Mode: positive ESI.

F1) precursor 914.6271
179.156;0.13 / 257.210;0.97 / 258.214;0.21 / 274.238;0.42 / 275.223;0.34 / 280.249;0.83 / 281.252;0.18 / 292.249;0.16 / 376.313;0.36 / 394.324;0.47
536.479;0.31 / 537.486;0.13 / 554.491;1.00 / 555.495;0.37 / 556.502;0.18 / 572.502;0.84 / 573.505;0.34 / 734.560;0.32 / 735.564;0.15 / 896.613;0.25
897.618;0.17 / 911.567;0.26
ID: Precursor loses H2O to 896.613, C6H12O6 to 734.560. No confident formula. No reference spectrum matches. Eluted at 8.7 min.

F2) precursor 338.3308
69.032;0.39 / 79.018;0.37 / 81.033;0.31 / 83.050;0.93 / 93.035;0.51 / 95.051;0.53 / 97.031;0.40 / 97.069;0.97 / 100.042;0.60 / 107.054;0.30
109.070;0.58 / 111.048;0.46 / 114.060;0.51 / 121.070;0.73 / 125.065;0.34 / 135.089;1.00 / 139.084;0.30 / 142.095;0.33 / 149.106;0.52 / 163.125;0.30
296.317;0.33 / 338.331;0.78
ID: Small ions: 81.033 C5H5O+, 79.018 C5H3O+. No confident formula. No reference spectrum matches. Eluted at 8.7 min.

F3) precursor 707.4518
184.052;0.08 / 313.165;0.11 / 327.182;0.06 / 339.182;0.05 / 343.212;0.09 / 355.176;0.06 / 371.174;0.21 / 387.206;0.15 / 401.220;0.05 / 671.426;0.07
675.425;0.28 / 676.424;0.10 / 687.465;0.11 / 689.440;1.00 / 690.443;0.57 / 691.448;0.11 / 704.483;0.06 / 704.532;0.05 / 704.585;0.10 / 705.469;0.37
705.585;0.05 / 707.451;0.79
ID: Best ion formula, uncertain: C41H64NaO8+. A better scan would help confirm this. Eluted at 8.8 min.

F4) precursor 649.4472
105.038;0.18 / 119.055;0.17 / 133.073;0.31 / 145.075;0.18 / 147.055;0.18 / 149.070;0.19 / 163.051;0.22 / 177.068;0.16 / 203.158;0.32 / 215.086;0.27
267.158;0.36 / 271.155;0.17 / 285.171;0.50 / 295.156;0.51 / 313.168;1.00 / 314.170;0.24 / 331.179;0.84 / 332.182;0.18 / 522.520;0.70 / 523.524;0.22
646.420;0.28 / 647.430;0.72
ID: No confident formula. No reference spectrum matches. Eluted at 8.8 min.

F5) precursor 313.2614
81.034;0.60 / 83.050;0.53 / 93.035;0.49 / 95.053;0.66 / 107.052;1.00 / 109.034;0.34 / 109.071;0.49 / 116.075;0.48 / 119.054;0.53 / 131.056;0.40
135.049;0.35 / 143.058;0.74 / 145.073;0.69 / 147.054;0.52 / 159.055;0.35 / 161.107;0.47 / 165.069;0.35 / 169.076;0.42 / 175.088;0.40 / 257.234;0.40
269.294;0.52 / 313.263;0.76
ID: No confident formula. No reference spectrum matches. Eluted at 8.8 min.

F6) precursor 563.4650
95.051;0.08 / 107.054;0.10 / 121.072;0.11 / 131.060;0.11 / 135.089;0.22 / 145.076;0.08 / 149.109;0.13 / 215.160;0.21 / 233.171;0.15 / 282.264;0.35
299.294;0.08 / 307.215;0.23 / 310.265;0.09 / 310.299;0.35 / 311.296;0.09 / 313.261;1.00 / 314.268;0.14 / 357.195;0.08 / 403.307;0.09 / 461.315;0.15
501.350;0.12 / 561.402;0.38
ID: No confident formula. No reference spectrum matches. Eluted at 8.9 min.

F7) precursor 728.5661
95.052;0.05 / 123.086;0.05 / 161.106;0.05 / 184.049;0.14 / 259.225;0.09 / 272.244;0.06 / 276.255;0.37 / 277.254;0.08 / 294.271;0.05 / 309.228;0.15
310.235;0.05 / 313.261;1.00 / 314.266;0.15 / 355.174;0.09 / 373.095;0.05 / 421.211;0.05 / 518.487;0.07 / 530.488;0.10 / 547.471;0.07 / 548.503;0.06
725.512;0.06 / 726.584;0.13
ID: Best ion formula, uncertain: C41H78NO9+. A better scan would help confirm this. Eluted at 9.3 min.
Assigned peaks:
  309.228 C15H33O6+
  547.471 C35H63O4+
  548.503 C35H66NO3+

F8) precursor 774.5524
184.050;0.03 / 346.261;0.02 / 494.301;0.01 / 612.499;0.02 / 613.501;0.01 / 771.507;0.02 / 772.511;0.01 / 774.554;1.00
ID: Best ion formula, uncertain: C43H77NNaO9+. A better scan would help confirm this. Eluted at 9.3 min.

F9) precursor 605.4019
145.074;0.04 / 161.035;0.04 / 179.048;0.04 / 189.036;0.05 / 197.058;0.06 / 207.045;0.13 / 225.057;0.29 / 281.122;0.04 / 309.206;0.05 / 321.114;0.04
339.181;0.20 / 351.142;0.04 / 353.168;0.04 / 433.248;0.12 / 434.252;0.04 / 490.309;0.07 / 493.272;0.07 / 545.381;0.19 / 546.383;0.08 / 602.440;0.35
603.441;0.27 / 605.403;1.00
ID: No confident formula. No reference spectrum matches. Eluted at 9.4 min.

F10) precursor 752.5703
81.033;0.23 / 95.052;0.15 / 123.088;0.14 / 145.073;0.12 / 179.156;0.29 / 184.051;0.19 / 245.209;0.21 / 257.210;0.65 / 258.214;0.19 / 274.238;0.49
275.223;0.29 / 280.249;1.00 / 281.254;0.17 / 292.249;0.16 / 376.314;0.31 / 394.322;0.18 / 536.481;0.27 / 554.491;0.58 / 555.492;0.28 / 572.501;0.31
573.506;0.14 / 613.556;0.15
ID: Best ion formula, uncertain: C43H78NO9+. Eluted at 9.4 min.
Assigned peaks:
  81.033 C5H5O+
  257.210 C15H29O3+
  274.238 C15H32NO3+
  292.249 C15H34NO4+
  376.314 C28H40+•
  394.322 C28H42O+•
  613.556 C41H73O3+

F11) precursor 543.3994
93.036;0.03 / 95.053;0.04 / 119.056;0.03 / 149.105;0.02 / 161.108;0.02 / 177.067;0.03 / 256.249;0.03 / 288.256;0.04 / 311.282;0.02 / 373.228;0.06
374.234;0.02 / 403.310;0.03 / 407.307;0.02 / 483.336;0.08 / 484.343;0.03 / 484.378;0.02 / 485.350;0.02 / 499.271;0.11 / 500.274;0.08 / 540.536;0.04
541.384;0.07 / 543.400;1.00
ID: Small ions: 161.108 C10H13N2+. No confident formula. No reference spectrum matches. Eluted at 9.5 min.

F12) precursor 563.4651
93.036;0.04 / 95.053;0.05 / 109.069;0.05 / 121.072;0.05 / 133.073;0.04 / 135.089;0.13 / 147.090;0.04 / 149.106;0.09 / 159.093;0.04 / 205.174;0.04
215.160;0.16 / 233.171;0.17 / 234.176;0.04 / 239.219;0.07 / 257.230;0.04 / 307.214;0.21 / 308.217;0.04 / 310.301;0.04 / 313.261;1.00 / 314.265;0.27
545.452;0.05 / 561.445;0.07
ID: Ranked ion formulas (unconfirmed): C30H63N2O7+, score 0.46. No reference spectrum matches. Eluted at 9.6 min.

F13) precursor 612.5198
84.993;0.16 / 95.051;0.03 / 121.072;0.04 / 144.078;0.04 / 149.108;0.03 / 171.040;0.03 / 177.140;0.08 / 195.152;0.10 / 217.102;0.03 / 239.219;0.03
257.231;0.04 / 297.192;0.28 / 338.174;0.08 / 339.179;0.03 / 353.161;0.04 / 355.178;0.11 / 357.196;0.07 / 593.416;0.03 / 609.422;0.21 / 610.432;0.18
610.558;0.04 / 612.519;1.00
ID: Small ions: 171.040 C6H7N2O4+, 149.108 C9H13N2+. No confident formula. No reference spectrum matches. Eluted at 9.6 min.

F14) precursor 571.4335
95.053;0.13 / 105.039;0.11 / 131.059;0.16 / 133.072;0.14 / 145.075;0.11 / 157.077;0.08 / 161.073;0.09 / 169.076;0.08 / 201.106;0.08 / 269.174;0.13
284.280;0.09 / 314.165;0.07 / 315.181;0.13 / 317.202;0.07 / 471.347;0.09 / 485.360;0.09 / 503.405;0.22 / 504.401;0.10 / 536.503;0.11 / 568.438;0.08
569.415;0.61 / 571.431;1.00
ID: Ranked ion formulas (unconfirmed): C31H59N2O7+, score 0.08. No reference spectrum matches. Eluted at 9.7 min.

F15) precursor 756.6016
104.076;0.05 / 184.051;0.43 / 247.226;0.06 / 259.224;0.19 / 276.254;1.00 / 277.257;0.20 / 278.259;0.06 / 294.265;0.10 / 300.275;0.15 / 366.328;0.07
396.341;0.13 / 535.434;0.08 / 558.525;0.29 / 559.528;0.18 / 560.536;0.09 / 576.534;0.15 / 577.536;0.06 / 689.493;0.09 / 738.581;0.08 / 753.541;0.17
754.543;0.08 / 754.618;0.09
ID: Best ion formula, uncertain: C43H82NO9+. A better scan would help confirm this. Eluted at 9.9 min.
Assigned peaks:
  184.051 C12H8O2+•
  247.226 C14H31O3+
  276.254 C15H34NO3+
  535.434 C33H59O5+
  558.525 C37H68NO2+
  559.528 C34H71O5+
  576.534 C37H70NO3+

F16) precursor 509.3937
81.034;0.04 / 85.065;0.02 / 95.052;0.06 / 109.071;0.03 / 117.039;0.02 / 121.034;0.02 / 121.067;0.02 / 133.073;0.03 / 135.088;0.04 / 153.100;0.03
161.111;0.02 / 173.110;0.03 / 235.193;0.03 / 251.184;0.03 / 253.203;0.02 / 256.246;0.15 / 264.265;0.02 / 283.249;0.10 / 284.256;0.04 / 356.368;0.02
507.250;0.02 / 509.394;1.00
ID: Small ions: 85.065 C5H9O+, 81.034 C5H5O+. No confident formula. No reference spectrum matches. Eluted at 10.0 min.

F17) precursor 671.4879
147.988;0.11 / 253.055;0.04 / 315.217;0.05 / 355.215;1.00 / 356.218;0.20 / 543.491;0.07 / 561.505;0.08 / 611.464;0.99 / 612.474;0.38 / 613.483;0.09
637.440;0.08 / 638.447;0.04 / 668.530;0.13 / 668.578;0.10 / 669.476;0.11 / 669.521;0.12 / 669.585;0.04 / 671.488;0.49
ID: Best ion formula, uncertain: C39H68NaO7+. Eluted at 10.0 min.

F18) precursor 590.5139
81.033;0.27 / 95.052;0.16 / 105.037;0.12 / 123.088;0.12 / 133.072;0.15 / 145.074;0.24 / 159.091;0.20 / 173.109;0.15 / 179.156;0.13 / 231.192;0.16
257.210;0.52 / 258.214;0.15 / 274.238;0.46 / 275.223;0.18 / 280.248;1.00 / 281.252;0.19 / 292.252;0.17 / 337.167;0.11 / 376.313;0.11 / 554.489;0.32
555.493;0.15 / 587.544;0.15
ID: Small ions: 81.033 C5H5O+. No confident formula. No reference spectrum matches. Eluted at 10.1 min.

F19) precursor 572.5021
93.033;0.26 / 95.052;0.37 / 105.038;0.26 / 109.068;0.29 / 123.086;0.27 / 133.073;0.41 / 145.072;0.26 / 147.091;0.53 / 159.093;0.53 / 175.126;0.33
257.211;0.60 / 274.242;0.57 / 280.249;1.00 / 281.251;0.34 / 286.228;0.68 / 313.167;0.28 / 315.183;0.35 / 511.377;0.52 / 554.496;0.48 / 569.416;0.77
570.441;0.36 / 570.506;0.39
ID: Small ions: 93.033 C6H5O+. No confident formula. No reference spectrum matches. Eluted at 10.1 min.

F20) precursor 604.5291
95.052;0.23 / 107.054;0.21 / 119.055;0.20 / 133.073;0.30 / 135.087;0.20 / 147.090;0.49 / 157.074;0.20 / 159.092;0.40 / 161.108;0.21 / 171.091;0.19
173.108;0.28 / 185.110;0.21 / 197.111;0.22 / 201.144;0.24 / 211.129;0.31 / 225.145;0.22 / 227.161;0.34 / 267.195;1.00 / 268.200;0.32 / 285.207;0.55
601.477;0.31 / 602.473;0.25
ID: Small ions: 173.108 C11H13N2+, 161.108 C10H13N2+. No confident formula. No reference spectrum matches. Eluted at 10.1 min.

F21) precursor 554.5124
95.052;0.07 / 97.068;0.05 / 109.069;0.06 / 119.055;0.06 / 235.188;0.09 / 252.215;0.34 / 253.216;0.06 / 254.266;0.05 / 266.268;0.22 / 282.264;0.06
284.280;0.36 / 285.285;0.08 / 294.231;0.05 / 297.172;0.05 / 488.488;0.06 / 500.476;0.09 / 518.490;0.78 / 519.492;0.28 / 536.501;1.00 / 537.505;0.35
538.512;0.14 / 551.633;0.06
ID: Precursor loses H2O to 536.501, 2 H2O to 518.490. No confident formula. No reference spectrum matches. Eluted at 10.2 min.

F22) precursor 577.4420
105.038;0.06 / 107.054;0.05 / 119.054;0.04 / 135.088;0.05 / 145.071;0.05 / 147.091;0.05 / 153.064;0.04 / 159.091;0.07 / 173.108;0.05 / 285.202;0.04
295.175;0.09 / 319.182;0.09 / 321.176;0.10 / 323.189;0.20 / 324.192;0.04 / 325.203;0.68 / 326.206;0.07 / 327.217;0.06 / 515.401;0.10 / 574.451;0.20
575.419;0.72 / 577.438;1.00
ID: No confident formula. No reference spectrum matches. Eluted at 10.2 min.

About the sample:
Organism: Sarcophyton glaucum
Acquired on: maXis
Sample: method: C18 reverse phase, ESI positive, maXis; extract: dichloromethane-methanol (1:1); strain: S. glaucum clade D; latitude and longitude as deposited: 7.70 N, 134.56 E; material: soft coral crude extract
Study: Sarcophyton coral samples from Palau
Tags: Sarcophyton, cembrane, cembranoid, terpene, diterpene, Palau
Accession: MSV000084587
